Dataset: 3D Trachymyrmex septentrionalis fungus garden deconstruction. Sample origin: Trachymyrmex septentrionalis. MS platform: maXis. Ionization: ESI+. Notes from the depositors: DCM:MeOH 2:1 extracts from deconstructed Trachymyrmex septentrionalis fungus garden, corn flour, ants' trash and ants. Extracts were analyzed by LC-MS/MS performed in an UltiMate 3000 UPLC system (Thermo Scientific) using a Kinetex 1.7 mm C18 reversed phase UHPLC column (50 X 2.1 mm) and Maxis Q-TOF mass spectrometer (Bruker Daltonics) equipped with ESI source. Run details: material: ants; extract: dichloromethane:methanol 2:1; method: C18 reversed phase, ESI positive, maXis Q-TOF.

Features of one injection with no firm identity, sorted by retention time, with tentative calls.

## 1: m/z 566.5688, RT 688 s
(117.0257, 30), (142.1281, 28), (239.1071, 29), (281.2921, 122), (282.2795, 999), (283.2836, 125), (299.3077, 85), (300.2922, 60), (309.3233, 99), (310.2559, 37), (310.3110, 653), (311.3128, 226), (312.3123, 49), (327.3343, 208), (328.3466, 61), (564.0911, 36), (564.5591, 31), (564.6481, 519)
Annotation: [M+H]+ of C36H72N2O2; a weak lead is N-[2-(hexadecanoylamino)ethyl]octadecanamide, CCCCCCCCCCCCCCCCCC(=O)NCCNC(=O)CCCCCCCCCCCCCCC or something close to it. The selected precursor is its M+1 isotope peak.

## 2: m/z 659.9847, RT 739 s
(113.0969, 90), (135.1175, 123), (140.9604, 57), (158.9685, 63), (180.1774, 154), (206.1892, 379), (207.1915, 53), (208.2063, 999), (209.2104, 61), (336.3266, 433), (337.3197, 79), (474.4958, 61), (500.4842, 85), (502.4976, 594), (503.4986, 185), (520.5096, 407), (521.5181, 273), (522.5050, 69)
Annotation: By mass alone: 135.1175 C10H15+, 113.0969 C7H13O+. Formula: undetermined. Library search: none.

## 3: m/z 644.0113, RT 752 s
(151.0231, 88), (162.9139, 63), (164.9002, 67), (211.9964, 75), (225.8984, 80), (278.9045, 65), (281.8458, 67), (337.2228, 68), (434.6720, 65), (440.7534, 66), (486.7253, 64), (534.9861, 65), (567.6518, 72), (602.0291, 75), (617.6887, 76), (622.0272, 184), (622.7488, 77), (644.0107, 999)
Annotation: Reads as inorganic or metal-containing ion.
